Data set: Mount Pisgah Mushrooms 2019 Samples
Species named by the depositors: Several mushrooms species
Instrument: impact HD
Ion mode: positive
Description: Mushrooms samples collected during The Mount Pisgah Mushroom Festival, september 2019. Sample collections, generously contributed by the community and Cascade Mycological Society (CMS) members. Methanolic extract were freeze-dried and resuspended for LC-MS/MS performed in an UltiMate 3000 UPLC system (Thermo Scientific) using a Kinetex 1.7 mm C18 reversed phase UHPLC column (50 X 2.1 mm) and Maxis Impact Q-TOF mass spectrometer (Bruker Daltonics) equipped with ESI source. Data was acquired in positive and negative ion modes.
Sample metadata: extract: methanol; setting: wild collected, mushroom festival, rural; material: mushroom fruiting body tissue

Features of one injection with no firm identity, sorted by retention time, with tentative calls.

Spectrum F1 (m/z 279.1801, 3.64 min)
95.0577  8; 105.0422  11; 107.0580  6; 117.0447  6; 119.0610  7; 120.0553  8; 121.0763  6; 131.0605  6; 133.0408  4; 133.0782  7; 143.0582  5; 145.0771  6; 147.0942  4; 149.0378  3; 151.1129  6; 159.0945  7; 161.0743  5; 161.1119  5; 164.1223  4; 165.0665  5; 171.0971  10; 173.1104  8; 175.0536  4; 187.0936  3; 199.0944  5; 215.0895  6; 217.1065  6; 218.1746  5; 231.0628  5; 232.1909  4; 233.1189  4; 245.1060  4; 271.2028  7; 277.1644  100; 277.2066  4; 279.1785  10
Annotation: By mass alone: 131.0605 C8H7N2+, 121.0763 C7H9N2+, 120.0553 C6H6N3+, 117.0447 C7H5N2+. Formula: undetermined. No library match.

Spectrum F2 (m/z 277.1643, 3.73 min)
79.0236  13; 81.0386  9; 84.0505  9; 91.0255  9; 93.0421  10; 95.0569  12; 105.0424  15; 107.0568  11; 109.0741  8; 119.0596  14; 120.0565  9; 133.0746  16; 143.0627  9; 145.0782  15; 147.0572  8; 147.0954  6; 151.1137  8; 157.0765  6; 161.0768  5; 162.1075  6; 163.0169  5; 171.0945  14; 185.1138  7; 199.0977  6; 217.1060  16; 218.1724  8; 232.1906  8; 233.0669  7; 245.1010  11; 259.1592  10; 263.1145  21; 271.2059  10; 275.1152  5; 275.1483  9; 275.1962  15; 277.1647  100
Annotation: By mass alone: 119.0596 C7H7N2+. Formula: undetermined. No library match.

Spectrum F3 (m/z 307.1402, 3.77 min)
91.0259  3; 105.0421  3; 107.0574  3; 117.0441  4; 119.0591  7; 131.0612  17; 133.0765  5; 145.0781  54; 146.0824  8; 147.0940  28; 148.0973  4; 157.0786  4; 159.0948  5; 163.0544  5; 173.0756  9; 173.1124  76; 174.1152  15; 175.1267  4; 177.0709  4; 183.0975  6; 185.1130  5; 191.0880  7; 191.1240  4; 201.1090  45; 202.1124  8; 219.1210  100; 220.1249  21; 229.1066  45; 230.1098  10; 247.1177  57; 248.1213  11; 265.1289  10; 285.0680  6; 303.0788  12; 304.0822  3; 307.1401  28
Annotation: Neutral losses: C2H4O2 to 247.1177. By mass alone: 133.0765 C8H9N2+. Formula: undetermined. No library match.

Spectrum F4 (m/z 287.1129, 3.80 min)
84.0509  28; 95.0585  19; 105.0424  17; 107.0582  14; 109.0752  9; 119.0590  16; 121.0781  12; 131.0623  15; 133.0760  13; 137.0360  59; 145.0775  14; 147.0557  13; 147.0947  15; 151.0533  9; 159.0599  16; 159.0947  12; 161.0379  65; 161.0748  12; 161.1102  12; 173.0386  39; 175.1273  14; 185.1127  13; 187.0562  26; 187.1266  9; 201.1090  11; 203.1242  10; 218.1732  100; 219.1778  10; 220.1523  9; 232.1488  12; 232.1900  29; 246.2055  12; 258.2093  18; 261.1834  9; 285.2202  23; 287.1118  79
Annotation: By mass alone: 133.0760 C8H9N2+, 109.0752 C6H9N2+. Formula: undetermined. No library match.

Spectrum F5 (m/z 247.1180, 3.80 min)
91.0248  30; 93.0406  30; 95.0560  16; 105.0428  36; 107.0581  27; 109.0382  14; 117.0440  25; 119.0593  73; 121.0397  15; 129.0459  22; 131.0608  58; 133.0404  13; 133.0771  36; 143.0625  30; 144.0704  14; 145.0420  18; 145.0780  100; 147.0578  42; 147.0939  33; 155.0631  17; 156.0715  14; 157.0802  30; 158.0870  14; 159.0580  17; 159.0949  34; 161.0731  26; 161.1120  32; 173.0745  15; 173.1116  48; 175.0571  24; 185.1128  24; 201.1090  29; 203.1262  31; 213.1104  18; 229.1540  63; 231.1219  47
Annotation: By mass alone: 131.0608 C8H7N2+, 117.0440 C7H5N2+. Formula: undetermined. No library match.

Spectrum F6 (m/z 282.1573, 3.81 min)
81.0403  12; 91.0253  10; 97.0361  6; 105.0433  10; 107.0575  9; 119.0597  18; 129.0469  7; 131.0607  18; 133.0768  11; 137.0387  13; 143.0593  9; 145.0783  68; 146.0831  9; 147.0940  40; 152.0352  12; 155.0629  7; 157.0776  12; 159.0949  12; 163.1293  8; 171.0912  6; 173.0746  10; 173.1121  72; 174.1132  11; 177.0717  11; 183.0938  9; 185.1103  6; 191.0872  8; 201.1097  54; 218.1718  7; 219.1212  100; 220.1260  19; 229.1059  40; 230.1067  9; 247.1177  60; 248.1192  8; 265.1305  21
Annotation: Neutral losses: NH3 to 265.1305. By mass alone: 171.0912 C11H11N2+, 131.0607 C8H7N2+, 119.0597 C7H7N2+. Formula: undetermined. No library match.

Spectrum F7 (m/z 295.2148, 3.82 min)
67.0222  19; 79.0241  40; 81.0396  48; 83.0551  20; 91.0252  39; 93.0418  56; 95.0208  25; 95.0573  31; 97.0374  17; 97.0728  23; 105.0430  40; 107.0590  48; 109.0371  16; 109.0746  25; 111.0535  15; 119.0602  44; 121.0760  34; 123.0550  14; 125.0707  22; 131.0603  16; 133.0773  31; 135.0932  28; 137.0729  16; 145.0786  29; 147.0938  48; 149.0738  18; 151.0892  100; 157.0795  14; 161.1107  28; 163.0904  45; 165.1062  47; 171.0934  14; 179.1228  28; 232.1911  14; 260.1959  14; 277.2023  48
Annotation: By mass alone: 131.0603 C8H7N2+, 121.0760 C7H9N2+, 119.0602 C7H7N2+. Formula: undetermined. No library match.

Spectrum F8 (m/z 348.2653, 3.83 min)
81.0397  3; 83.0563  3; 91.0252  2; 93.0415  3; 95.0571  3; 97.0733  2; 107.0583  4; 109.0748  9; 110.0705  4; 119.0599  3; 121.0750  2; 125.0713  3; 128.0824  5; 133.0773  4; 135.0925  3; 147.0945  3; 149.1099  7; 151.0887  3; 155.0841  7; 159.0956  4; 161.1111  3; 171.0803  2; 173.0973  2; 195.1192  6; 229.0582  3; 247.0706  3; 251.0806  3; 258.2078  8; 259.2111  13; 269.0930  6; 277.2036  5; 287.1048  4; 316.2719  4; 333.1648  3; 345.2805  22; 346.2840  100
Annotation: Best ion formula, uncertain: C20H34N3O2+. This ion alone may not settle the call. Much of the strong signal is not assigned to this ion.
